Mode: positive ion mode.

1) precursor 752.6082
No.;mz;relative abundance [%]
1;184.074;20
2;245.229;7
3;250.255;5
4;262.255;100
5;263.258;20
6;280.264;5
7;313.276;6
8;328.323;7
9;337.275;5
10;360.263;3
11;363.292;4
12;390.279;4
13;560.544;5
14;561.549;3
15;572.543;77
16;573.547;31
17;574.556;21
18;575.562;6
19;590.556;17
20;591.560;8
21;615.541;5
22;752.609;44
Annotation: A weak lead: HexCer 38:3;O2, C44H81NO8, [M+H]+. Estimated probability 0.70. It comes off at 10.9 min.
Annotated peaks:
m/z 184.074 C9H12O4+•
m/z 245.229 C18H29+
m/z 250.255 C17H32N+
m/z 262.255 C18H32N+
m/z 280.264 C18H34NO+
m/z 313.276 C19H37O3+
m/z 328.323 C20H42NO2+
m/z 337.275 C21H37O3+
m/z 390.279 C27H36NO+
m/z 560.544 C37H70NO2+ (loss of C7H12O6)
m/z 572.543 C38H70NO2+ (loss of C6H12O6)
m/z 574.556 C38H72NO2+ (loss of C6H10O6)
m/z 590.556 C38H72NO3+ (loss of C6H10O5)
m/z 752.609 C44H82NO8+ (precursor)

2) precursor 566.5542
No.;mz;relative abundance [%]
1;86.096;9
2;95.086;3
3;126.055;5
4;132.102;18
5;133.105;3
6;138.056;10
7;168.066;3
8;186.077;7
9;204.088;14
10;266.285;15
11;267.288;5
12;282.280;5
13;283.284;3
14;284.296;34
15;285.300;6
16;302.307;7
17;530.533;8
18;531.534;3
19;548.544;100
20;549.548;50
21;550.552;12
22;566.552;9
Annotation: Likely formula C36H71NO3 ([M+H]+, ion C36H72NO3+). Estimated probability 1.00. It comes off at 11.1 min.
Annotated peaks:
m/z 86.096 C5H12N+
m/z 126.055 C6H8NO2+
m/z 132.102 C6H14NO2+
m/z 266.285 C18H36N+
m/z 282.280 C18H36NO+
m/z 284.296 C18H38NO+
m/z 302.307 C18H40NO2+
m/z 530.533 C36H68NO+ (loss of 2 H2O)
m/z 548.544 C36H70NO2+ (loss of H2O)
m/z 566.552 C36H72NO3+ (precursor)

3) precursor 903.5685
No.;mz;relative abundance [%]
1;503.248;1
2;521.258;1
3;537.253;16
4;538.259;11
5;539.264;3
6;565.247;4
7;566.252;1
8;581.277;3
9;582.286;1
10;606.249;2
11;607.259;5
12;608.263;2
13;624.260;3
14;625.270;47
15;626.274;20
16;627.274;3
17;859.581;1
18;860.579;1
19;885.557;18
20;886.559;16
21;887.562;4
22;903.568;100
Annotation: Ion formula probably C55H75N4O7+. The call may need more than this one scan. Estimated probability 0.65. It comes off at 11.5 min.
Possible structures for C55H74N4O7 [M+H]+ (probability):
0.11 C=Cc1c(C)c2cc3nc(c4c5nc(cc6[nH]c(cc1[nH]2)c(C)c6CC)C(C)=C5C(=O)OC4(O)C(=O)OC)C(CCC(=O)OCC=C(C)CCCC(C)CCCC(C)CCCC(C)C)C3C
0.89 none of these
Annotated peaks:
m/z 537.253 C32H33N4O4+
m/z 565.247 C33H33N4O5+
m/z 581.277 C34H37N4O5+
m/z 607.259 C35H35N4O6+
m/z 625.270 C35H37N4O7+
m/z 885.557 C55H73N4O6+ (loss of H2O)
m/z 886.559 C55H74N4O6+•
m/z 903.568 C55H75N4O7+ (precursor)

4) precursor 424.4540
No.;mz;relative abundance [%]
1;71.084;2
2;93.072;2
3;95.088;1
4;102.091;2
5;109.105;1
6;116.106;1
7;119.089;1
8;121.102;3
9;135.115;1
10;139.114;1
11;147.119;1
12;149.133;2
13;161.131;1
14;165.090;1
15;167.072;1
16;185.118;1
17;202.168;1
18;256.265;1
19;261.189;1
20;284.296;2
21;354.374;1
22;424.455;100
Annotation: Ion formula probably C28H58NO+. It comes off at 11.5 min.

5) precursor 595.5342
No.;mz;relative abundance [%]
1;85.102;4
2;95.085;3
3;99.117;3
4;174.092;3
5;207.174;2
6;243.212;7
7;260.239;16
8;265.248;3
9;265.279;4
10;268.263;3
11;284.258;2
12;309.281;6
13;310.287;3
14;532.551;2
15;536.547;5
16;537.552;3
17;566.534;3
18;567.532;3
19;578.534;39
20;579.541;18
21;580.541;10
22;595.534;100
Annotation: Small ions: 99.117 C7H15+, 85.102 C6H13+. It comes off at 11.8 min.

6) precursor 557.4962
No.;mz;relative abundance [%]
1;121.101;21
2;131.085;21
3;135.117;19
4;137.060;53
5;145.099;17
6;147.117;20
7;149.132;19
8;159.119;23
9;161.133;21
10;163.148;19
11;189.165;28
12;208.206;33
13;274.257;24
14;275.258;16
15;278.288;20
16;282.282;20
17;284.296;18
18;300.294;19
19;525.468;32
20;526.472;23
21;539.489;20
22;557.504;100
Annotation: Neutral losses: CH4O to 525.468. Small ions: 161.133 C12H17+, 147.117 C11H15+, 135.117 C10H15+, 121.101 C9H13+. It comes off at 11.0 min.

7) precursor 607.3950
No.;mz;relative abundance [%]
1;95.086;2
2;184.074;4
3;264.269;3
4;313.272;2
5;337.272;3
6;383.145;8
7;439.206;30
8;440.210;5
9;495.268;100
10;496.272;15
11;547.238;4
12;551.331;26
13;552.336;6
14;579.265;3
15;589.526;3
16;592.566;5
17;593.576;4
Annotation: Likely formula C38H55O4P ([M+H]+, ion C38H56O4P+). Estimated probability 0.82. It comes off at 10.8 min.
Possible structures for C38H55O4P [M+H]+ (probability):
0.20 CC(C)(C)c1ccc(OP(=O)(Oc2ccc(C(C)(C)C)cc2C(C)(C)C)Oc2ccc(C(C)(C)C)cc2C(C)(C)C)cc1 (in silico)
0.80 none of these
Annotated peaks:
m/z 439.206 C26H32O4P+ (loss of C12H24)
m/z 495.268 C30H40O4P+ (loss of C8H16)
m/z 551.331 C34H48O4P+ (loss of C4H8)

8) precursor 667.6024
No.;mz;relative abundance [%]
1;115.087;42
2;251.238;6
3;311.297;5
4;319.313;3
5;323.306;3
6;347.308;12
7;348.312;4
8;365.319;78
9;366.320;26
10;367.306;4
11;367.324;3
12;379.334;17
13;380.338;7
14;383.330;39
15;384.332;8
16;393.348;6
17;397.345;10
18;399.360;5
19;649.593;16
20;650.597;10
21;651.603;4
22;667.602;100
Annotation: Likely formula C40H78N2O5 ([M+H]+, ion C40H79N2O5+). Likely class: Carboxylic acids and derivatives. Estimated probability 0.97. It comes off at 11.3 min.
Possible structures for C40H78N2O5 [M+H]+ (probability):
0.06 CCCCCCCCCCCCCCCCC(=O)OC(CCCCCCCCCCCCCCC)CC(=O)NC(CCCN)C(=O)O (in silico)
0.04 CCCCCCCCCCCCCCCCCC(=O)OC(CCCCCCCC)CCCCCCCC(=O)NC(CCCN)C(=O)O
0.03 CCCCCCCCCCCCCCCCCC(=O)OC(CCCCCCCCCCCCCC)CC(=O)NC(CCCN)C(=O)O (in silico)
0.87 none of these
Annotated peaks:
m/z 115.087 C5H11N2O+
m/z 251.238 C17H31O+
m/z 311.297 C20H39O2+
m/z 319.313 C21H39N2+
m/z 323.306 C20H39N2O+
m/z 347.308 C22H39N2O+
m/z 365.319 C22H41N2O2+
m/z 379.334 C23H43N2O2+
m/z 383.330 C22H43N2O3+
m/z 393.348 C24H45N2O2+
m/z 397.345 C23H45N2O3+
m/z 399.360 C23H47N2O3+
m/z 649.593 C40H77N2O4+ (loss of H2O)
m/z 667.602 C40H79N2O5+ (precursor)

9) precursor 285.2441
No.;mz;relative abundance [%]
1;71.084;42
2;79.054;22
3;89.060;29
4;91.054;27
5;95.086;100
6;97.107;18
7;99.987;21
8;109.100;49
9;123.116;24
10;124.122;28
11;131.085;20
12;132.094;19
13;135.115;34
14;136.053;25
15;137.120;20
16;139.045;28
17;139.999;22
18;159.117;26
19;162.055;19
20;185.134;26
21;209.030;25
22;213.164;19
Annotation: Ion formula probably C17H33O3+. Some main peaks are unassigned, so the spectrum may be mixed. It comes off at 10.9 min.

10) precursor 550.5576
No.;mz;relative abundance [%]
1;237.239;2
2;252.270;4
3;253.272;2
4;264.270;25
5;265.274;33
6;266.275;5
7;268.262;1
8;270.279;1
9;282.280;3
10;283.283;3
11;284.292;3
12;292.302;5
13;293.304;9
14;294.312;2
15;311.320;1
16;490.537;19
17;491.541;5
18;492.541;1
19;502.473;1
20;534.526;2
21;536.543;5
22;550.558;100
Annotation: Ion formula probably C36H72NO2+. Estimated probability 0.58. It comes off at 11.5 min.
Annotated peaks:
m/z 252.270 C17H34N+
m/z 264.270 C18H34N+
m/z 282.280 C18H36NO+
m/z 292.302 C20H38N+
m/z 490.537 C34H68N+ (loss of C2H4O2)
m/z 534.526 C35H68NO2+ (loss of CH4)
m/z 536.543 C35H70NO2+ (loss of CH2)
m/z 550.558 C36H72NO2+ (precursor)

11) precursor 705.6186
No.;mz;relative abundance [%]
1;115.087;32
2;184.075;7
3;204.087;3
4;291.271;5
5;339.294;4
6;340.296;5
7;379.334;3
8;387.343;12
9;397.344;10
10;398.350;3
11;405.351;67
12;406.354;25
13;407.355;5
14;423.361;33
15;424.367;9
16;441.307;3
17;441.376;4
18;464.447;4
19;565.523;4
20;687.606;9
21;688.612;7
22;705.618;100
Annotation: Neutral losses: H2O to 687.606. Small ions: 115.087 C5H11N2O+. Tentative formulas, best first: C43H81N2O5+ (88% of fragment height). It comes off at 11.3 min.

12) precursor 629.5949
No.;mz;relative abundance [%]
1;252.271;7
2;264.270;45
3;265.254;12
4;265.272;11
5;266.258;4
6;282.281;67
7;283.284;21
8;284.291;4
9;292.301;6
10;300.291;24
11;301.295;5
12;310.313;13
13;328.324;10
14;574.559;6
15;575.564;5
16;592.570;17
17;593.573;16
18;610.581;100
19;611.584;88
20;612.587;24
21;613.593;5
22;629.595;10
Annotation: Likely the lipid Cer 38:0;O4 (C38H77NO5, [M+H]+). The selected precursor is its M+1 isotope peak. Estimated probability 0.88. It comes off at 11.0 min.

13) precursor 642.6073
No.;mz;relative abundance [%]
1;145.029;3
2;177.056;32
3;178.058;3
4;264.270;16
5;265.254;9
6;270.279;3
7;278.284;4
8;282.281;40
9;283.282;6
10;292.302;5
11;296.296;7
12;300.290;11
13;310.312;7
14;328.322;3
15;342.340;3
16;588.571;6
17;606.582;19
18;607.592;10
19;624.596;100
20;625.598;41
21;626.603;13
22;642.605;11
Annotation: Likely the lipid Cer 39:0;O4 (C39H79NO5, [M+H]+). Estimated probability 0.89. It comes off at 11.6 min.
Annotated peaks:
m/z 264.270 C18H34N+
m/z 265.254 C18H33O+
m/z 282.281 C18H36NO+
m/z 292.302 C20H38N+
m/z 296.296 C19H38NO+
m/z 300.290 C18H38NO2+
m/z 310.312 C20H40NO+
m/z 588.571 C39H74NO2+ (loss of 3 H2O)
m/z 606.582 C39H76NO3+ (loss of 2 H2O)
m/z 624.596 C39H78NO4+ (loss of H2O)
m/z 642.605 C39H80NO5+ (precursor)

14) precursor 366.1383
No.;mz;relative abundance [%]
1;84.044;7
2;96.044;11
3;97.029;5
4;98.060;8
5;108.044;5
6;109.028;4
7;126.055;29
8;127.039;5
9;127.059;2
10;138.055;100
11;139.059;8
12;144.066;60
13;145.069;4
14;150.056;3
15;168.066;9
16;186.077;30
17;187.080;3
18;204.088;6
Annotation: Small ions: 144.066 C6H10NO3+, 97.029 C5H5O2+. The spectrum may be mixed. It comes off at 11.3 min.

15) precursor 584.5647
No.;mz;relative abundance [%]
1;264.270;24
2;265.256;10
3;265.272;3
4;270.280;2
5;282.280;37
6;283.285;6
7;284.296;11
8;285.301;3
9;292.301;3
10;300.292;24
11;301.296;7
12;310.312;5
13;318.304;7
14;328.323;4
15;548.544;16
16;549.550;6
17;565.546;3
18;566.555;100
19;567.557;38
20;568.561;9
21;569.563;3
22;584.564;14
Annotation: Likely formula C36H73NO4 ([M+H]+, ion C36H74NO4+). Estimated probability 0.98. It comes off at 10.8 min.
Annotated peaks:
m/z 264.270 C18H34N+
m/z 282.280 C18H36NO+
m/z 284.296 C18H38NO+
m/z 300.292 C18H38NO2+
m/z 310.312 C20H40NO+
m/z 548.544 C36H70NO2+ (loss of 2 H2O)
m/z 566.555 C36H72NO3+ (loss of H2O)
m/z 584.564 C36H74NO4+ (precursor)

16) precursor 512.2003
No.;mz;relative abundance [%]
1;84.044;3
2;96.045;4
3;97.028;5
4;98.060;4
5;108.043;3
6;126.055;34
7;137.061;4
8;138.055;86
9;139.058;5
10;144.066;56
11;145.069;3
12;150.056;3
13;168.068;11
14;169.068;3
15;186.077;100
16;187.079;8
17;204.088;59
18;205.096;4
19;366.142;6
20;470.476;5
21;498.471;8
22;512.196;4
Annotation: Likely Glycan Le-A Trisaccharide, CC(=O)NC1C(O)OC(CO)C(OC2OC(C)C(O)C(O)C2O)C1OC1OC(CO)C(O)C(O)C1O or a close isomer (C20H35NO15, [M+H-H2O]+). Estimated probability 0.80. It comes off at 11.8 min.
Annotated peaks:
m/z 97.028 C5H5O2+
m/z 98.060 C5H8NO+
m/z 126.055 C6H8NO2+
m/z 137.061 C8H9O2+
m/z 138.055 C7H8NO2+
m/z 144.066 C6H10NO3+
m/z 186.077 C8H12NO4+
m/z 204.088 C8H14NO5+
m/z 366.142 C14H24NO10+ (loss of C6H10O4)
m/z 512.196 C20H34NO14+ (precursor)

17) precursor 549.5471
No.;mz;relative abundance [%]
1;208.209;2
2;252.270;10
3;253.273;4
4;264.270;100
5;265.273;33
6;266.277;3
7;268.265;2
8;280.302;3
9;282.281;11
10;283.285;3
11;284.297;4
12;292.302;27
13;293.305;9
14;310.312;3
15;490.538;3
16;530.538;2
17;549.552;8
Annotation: A weak lead: Cer 36:1;O2, C36H71NO3, [M+H-H2O]+. The selected precursor is its M+1 isotope peak. Estimated probability 0.66. It comes off at 11.6 min.

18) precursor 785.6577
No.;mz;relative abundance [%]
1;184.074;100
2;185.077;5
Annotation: Likely formula C45H89N2O6P ([M+H]+, ion C45H90N2O6P+). Likely class: Sphingolipids. Estimated probability 0.80. It comes off at 11.7 min.
Annotated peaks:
m/z 184.074 C5H15NO4P+

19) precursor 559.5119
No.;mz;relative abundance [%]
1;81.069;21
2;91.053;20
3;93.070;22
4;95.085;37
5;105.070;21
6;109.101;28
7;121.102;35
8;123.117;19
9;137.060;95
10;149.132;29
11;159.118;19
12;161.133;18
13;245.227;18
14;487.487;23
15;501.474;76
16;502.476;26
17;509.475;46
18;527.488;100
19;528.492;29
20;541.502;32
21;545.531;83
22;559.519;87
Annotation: Neutral losses: H2O to 541.502. Small ions: 161.133 C12H17+, 159.118 C12H15+, 123.117 C9H15+, 121.102 C9H13+, 109.101 C8H13+, 105.070 C8H9+, 95.085 C7H11+, 93.070 C7H9+. It comes off at 11.4 min.

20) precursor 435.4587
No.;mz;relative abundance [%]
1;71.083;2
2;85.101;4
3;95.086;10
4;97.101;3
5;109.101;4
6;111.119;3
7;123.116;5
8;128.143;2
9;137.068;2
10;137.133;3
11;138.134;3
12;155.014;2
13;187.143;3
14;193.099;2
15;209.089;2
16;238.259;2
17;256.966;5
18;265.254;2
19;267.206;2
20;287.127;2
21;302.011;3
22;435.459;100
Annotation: Small ions: 137.133 C10H17+, 128.143 C8H18N+, 97.101 C7H13+, 95.086 C7H11+, 85.101 C6H13+. It comes off at 11.4 min.

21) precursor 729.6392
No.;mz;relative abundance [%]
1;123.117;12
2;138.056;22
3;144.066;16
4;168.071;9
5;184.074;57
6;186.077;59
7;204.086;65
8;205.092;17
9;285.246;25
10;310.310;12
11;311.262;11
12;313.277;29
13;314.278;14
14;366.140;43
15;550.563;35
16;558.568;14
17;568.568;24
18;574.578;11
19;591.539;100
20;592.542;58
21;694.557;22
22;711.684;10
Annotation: Small ions: 144.066 C6H10NO3+, 138.056 C7H8NO2+, 123.117 C9H15+. It comes off at 11.1 min.

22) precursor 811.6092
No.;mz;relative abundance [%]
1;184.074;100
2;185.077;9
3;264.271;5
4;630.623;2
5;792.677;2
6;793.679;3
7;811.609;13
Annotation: Lipid PC 38:4 (C46H84NO8P, [M+H]+); chains and positions are not fixed. The selected precursor is its M+1 isotope peak. Estimated probability 0.91. It comes off at 10.9 min.

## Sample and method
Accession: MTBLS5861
